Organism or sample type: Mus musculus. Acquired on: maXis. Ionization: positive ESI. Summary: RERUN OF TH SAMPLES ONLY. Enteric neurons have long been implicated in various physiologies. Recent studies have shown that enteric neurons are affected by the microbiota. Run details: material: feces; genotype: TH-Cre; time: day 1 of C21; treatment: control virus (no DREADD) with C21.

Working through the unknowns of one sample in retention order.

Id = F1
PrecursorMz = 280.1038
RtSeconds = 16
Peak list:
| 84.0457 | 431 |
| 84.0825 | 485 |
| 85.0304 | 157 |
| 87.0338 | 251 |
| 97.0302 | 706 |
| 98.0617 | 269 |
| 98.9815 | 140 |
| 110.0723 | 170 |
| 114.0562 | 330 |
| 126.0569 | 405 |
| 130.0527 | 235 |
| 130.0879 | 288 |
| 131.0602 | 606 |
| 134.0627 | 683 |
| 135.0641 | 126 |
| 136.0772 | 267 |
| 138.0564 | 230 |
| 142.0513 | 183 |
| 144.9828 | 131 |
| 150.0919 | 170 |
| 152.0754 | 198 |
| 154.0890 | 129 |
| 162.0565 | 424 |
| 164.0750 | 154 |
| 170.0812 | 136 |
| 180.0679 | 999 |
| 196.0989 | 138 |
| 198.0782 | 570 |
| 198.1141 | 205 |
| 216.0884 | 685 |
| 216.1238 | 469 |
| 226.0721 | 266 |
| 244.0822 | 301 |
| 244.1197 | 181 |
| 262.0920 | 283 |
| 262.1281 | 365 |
Ion C10H18NO8+, likely [M+H]+ of C10H17NO8; structure open. Confidence 0.89.
Peak assignments: 262.0920 = C10H16NO7+ (loss of H2O); 244.0822 = C10H14NO6+ (loss of 2 H2O); 226.0721 = C10H12NO5+ (loss of 3 H2O); 216.0884 = C9H14NO5+ (loss of CH2O2 + H2O); 198.0782 = C9H12NO4+ (loss of CH6O4); 180.0679 = C9H10NO3+; 170.0812 = C8H12NO3+; 162.0565 = C9H8NO2+; 154.0890 = C8H12NO2+; 150.0919 = C9H12NO+; 142.0513 = C6H8NO3+; 138.0564 = C7H8NO2+; 136.0772 = C8H10NO+; 134.0627 = C8H8NO+; 130.0879 = C6H12NO2+; 130.0527 = C5H8NO3+; 126.0569 = C6H8NO2+; 114.0562 = C5H8NO2+; 98.0617 = C5H8NO+; 97.0302 = C5H5O2+; 85.0304 = C4H5O2+; 84.0825 = C5H10N+; 84.0457 = C4H6NO+

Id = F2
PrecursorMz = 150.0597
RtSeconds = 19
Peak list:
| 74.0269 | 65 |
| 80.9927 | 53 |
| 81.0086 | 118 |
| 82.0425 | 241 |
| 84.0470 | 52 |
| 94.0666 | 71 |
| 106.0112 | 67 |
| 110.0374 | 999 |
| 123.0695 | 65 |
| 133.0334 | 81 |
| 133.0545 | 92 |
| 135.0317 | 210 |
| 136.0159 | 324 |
Best ion formula, uncertain: C5H12NO2S+. Much of the strong signal is not assigned to this ion.

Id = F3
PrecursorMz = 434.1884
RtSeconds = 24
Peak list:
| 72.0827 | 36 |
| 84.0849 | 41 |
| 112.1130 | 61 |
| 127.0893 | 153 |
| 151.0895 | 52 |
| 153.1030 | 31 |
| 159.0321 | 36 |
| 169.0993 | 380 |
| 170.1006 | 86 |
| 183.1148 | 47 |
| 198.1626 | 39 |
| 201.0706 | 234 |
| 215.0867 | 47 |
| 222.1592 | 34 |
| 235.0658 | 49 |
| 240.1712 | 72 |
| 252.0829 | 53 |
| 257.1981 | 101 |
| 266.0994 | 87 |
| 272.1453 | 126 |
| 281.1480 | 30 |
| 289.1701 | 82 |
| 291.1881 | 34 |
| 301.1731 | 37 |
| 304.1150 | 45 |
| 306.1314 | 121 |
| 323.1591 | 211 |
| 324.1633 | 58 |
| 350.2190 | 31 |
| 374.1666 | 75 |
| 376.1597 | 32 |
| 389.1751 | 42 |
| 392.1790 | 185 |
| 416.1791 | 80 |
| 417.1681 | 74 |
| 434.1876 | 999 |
Neutral losses: NH3 to 417.1681, H2O to 416.1791, C2H2O to 392.1790. Low-mass fragments fit 112.1130 C7H14N+, 72.0827 C4H10N+.

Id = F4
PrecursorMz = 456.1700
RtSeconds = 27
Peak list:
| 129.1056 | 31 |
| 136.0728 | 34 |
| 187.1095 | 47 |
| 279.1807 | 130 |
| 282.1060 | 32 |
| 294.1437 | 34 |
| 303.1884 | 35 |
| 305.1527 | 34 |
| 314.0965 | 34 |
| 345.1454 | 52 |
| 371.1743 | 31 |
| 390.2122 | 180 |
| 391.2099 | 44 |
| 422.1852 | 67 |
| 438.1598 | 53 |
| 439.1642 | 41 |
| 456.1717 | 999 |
Ion C17H31N5NaO4S2+, likely [M+Na]+ of C17H31N5O4S2; structure open. This ion alone may not settle the call. Confidence 0.79.
Peak assignments: 456.1717 = C17H31N5NaO4S2+ precursor; 422.1852 = C17H29N5NaO4S+ (loss of H2S); 390.2122 = C17H29N5NaO4+ (loss of H2S2); 371.1743 = C14H28N4NaO4S+ (loss of C3H3NS); 136.0728 = C3H10N3O3+; 129.1056 = C6H13N2O+

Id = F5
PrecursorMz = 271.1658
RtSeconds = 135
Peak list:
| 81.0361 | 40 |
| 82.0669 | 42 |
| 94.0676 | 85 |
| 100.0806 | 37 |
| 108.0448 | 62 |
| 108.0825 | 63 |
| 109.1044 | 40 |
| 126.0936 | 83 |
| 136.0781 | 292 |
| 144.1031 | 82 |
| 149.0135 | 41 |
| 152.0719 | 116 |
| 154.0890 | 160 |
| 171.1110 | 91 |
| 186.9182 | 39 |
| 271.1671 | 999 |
Ion C13H23N2O4+, likely [M+H]+ of C13H22N2O4; structure open. This scan alone may not settle the call. Confidence 0.70.
Peak assignments: 271.1671 = C13H23N2O4+ precursor; 154.0890 = C8H12NO2+; 152.0719 = C8H10NO2+; 144.1031 = C7H14NO2+; 136.0781 = C8H10NO+; 126.0936 = C7H12NO+; 108.0825 = C7H10N+; 108.0448 = C6H6NO+; 94.0676 = C6H8N+; 82.0669 = C5H8N+; 81.0361 = C5H5O+

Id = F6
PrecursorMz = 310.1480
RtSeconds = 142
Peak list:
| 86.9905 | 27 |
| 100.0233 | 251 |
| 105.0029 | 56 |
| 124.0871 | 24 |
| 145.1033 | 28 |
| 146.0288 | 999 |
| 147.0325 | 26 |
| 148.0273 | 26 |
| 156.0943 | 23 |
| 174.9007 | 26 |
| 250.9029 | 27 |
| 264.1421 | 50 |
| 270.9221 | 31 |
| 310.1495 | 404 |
Best ion formula, uncertain: C16H24NO3S+. Confidence 0.56.
Peak assignments: 310.1495 = C16H24NO3S+ precursor; 264.1421 = C15H22NOS+ (loss of CH2O2); 146.0288 = C5H8NO2S+; 105.0029 = C3H5O2S+; 100.0233 = C4H6NS+
Possible structures for C16H23NO3S [M+H]+ (probability): CCC(C)(C)c1ccc(OCC2NC(C(=O)O)CS2)cc1: 10%; Cc1ccc(C(C)(C)C)c(OCC2NC(C(=O)O)CS2)c1: 8%; none of these: 82%

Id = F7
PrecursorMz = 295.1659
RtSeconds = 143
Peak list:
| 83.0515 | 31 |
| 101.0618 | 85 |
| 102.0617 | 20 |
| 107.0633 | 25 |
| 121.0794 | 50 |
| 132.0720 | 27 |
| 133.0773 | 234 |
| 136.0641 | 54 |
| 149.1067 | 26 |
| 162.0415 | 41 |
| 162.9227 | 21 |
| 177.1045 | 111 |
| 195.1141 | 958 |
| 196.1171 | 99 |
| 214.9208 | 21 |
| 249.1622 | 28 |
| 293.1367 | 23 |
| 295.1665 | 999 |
Best ion formula, uncertain: C15H23N2O4+. Confidence 0.61.
Peak assignments: 295.1665 = C15H23N2O4+ precursor; 195.1141 = C10H15N2O2+; 177.1045 = C10H13N2O+; 133.0773 = C8H9N2+; 101.0618 = C5H9O2+

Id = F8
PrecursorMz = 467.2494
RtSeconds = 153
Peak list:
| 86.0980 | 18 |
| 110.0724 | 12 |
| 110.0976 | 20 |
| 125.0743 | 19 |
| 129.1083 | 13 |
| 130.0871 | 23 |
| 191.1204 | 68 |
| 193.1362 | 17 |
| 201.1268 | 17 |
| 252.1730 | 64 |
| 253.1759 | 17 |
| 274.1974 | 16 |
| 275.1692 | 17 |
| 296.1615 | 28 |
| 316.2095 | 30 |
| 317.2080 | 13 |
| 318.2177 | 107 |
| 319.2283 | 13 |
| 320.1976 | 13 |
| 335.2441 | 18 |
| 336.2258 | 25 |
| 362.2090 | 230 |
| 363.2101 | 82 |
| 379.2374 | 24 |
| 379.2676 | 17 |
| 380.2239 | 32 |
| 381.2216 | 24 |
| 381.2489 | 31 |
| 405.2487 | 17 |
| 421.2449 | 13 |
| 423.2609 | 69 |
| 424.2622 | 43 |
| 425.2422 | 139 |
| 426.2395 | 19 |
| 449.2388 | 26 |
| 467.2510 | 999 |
Best ion formula, uncertain: C22H35N4O7+. Confidence 0.58.
Peak assignments: 425.2422 = C20H33N4O6+ (loss of C2H2O); 423.2609 = C21H35N4O5+ (loss of CO2); 421.2449 = C21H33N4O5+ (loss of CH2O2); 381.2216 = C18H29N4O5+ (loss of C4H6O2); 380.2239 = C19H30N3O5+ (loss of C3H5NO2); 379.2676 = C21H35N2O4+ (loss of CN2O3); 379.2374 = C19H31N4O4+ (loss of C3H4O3); 317.2080 = C15H29N2O5+; 275.1692 = C17H23O3+; 274.1974 = C16H24N3O+; 252.1730 = C13H22N3O2+; 201.1268 = C9H17N2O3+; 193.1362 = C11H17N2O+; 191.1204 = C11H15N2O+; 130.0871 = C6H12NO2+; 110.0976 = C7H12N+; 110.0724 = C5H8N3+; 86.0980 = C5H12N+
Possible structures for C22H34N4O7 [M+H]+ (probability): CC(=O)NC(CCCCN=c1ccn(CCCCC(NC(C)=O)C(=O)O)c(C)c1O)C(=O)O: 23%; none of these: 77%

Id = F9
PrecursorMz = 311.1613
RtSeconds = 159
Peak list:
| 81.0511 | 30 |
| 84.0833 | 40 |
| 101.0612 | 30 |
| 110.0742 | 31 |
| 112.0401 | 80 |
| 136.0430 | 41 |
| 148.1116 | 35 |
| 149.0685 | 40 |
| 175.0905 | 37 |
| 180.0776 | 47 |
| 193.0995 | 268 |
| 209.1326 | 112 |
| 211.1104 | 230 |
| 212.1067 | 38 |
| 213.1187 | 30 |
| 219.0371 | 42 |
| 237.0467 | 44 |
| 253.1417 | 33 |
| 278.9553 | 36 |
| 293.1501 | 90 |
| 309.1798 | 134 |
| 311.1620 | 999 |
Best ion formula, uncertain: C15H23N2O5+. Confidence 0.59.
Peak assignments: 311.1620 = C15H23N2O5+ precursor; 293.1501 = C15H21N2O4+ (loss of H2O); 211.1104 = C10H15N2O3+; 209.1326 = C11H17N2O2+; 193.0995 = C10H13N2O2+; 175.0905 = C10H11N2O+; 112.0401 = C5H6NO2+; 101.0612 = C5H9O2+; 84.0833 = C5H10N+

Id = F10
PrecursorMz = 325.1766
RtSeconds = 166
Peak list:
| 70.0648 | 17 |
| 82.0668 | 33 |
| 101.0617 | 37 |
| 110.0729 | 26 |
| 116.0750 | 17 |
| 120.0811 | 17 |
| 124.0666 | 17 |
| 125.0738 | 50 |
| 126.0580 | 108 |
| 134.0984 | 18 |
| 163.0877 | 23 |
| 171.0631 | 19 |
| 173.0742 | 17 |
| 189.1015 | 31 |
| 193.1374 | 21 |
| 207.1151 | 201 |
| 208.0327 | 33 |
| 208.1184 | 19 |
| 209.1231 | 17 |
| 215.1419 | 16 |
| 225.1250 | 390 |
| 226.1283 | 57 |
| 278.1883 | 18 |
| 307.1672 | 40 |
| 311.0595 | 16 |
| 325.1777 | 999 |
Ion C16H25N2O5+, likely [M+H]+ of C16H24N2O5; structure open. This scan alone may not settle the call. Confidence 0.72.
Peak assignments: 325.1777 = C16H25N2O5+ precursor; 307.1672 = C16H23N2O4+ (loss of H2O); 225.1250 = C11H17N2O3+; 215.1419 = C10H19N2O3+; 207.1151 = C11H15N2O2+; 193.1374 = C11H17N2O+; 173.0742 = C10H9N2O+; 163.0877 = C9H11N2O+; 134.0984 = C9H12N+; 126.0580 = C6H8NO2+; 125.0738 = C6H9N2O+; 120.0811 = C8H10N+; 101.0617 = C5H9O2+; 82.0668 = C5H8N+; 70.0648 = C4H8N+

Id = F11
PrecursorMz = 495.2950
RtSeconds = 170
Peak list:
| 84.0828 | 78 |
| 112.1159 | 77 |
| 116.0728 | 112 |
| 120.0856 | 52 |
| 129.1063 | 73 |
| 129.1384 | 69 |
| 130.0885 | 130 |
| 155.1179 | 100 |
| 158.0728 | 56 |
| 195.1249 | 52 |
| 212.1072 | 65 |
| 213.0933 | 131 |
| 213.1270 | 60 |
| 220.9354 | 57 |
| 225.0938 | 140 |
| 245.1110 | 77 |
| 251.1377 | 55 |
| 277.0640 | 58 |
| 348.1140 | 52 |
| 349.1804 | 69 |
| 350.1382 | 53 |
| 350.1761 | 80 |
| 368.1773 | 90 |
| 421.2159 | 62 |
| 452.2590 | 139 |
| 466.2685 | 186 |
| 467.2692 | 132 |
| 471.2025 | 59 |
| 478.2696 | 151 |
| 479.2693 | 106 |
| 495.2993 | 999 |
Ion C28H39N4O4+, likely [M+H]+ of C28H38N4O4; structure open. This scan alone may not settle the call. Confidence 0.81.
Peak assignments: 495.2993 = C28H39N4O4+ precursor; 479.2693 = C27H35N4O4+ (loss of CH4); 478.2696 = C28H36N3O4+ (loss of NH3); 467.2692 = C26H35N4O4+ (loss of C2H4); 452.2590 = C26H34N3O4+ (loss of C2H5N); 421.2159 = C25H29N2O4+ (loss of C3H10N2); 350.1761 = C22H24NO3+; 349.1804 = C23H25O3+; 245.1110 = C17H13N2+; 225.0938 = C15H13O2+; 213.1270 = C10H17N2O3+; 213.0933 = C14H13O2+; 195.1249 = C9H15N4O+; 158.0728 = C9H8N3+; 155.1179 = C8H15N2O+; 130.0885 = C6H12NO2+; 129.1384 = C7H17N2+; 116.0728 = C5H10NO2+; 84.0828 = C5H10N+
Possible structures for C28H38N4O4 [M+H]+ (probability): O=C1CC2NCCCNCCCCN(CCCN1)C(=O)CCc1ccc(O)c(c1)Oc1ccc2cc1 (in silico): 9%; O=C1CC(c2ccc(O)cc2)NCCCNCCCCN(C(=O)C=Cc2ccc(O)cc2)CCCN1: 3%; none of these: 88%

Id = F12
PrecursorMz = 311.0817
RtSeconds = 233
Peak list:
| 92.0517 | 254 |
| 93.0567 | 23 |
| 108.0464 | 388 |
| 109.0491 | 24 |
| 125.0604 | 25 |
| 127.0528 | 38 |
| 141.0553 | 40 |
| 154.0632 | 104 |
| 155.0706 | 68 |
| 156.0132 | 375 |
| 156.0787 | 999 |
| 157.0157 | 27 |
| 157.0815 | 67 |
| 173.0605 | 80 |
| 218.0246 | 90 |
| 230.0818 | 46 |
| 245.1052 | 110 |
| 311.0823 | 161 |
Likely Sulfadimethoxine, COc1cc(NS(=O)(=O)c2ccc(N)cc2)nc(OC)n1 (C12H14N4O4S, [M+H]+). Likely class: Benzene and substituted derivatives. Confidence 0.79.
Peak assignments: 311.0823 = C12H15N4O4S+ precursor; 245.1052 = C12H13N4O2+ (loss of H2O2S); 156.0787 = C6H10N3O2+ (piece *Nc1cc(OC)nc(OC)n1); 156.0132 = C6H6NO2S+ (piece *S(=O)(=O)c1ccc(N)cc1); 154.0632 = C6H8N3O2+ (piece *Nc1cc(OC)nc(OC)n1); 108.0464 = C6H6NO+; 92.0517 = C6H6N+ (piece *c1ccc(N)cc1)
Possible structures for C12H14N4O4S [M+H]+ (probability): Sulfadimethoxine, COc1cc(NS(=O)(=O)c2ccc(N)cc2)nc(OC)n1: 79%; sulphamoprine, COc1cc(OC)nc(NS(=O)(=O)c2ccc(N)cc2)n1: 9%; Sulfadoxine, COc1ncnc(NS(=O)(=O)c2ccc(N)cc2)c1OC: 5%; none of these: 7%

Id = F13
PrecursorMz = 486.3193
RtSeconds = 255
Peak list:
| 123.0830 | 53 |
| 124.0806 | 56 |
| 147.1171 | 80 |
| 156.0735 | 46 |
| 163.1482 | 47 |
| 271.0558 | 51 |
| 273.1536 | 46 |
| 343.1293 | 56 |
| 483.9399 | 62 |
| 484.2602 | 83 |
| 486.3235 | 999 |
Best ion formula, uncertain: C29H44NO5+. This scan alone may not settle the call.

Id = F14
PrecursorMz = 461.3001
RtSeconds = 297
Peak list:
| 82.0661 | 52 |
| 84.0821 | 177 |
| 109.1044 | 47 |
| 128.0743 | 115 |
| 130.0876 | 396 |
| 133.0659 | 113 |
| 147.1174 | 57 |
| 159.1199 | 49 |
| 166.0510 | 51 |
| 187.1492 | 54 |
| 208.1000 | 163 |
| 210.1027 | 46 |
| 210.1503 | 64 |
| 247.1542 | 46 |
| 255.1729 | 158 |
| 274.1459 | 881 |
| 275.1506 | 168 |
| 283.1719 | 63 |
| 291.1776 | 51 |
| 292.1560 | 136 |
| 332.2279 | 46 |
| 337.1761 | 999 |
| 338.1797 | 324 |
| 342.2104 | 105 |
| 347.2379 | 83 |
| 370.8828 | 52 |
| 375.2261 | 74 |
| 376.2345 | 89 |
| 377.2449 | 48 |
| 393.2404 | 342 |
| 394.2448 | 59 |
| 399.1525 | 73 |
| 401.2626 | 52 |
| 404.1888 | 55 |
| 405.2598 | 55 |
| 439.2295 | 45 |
Ion C26H41N2O5+, likely [M+H]+ of C26H40N2O5; structure open. Confidence 0.84.
Peak assignments: 393.2404 = C21H33N2O5+ (loss of C5H8); 377.2449 = C21H33N2O4+ (loss of C5H8O); 376.2345 = C25H30NO2+ (loss of CH11NO3); 342.2104 = C21H28NO3+; 337.1761 = C17H25N2O5+; 332.2279 = C20H30NO3+; 292.1560 = C16H22NO4+; 283.1719 = C19H23O2+; 274.1459 = C16H20NO3+; 255.1729 = C13H23N2O3+; 247.1542 = C12H23O5+; 210.1503 = C12H20NO2+; 208.1000 = C11H14NO3+; 187.1492 = C14H19+; 166.0510 = C8H8NO3+; 159.1199 = C12H15+; 147.1174 = C11H15+; 133.0659 = C9H9O+; 130.0876 = C6H12NO2+; 84.0821 = C5H10N+; 82.0661 = C5H8N+

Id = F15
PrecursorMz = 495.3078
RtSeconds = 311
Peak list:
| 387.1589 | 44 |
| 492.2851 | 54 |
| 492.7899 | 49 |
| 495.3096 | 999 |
The ion is C29H44NaO5+. This ion alone may not settle the call.

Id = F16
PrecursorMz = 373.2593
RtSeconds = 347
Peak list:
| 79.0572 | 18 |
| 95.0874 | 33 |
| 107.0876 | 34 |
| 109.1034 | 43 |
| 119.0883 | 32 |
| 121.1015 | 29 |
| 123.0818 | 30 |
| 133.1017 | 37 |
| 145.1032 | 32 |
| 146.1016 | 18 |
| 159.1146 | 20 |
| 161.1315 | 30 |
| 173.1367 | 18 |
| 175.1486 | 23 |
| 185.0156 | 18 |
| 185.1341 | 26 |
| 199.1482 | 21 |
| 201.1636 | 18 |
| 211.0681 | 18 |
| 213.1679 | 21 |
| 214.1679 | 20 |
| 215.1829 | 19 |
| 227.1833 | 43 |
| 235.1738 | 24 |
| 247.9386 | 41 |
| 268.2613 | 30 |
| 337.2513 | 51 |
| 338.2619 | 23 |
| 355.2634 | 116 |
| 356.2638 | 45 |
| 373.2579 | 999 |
Low-mass fragments fit 109.1034 C8H13+, 107.0876 C8H11+, 95.0874 C7H11+.
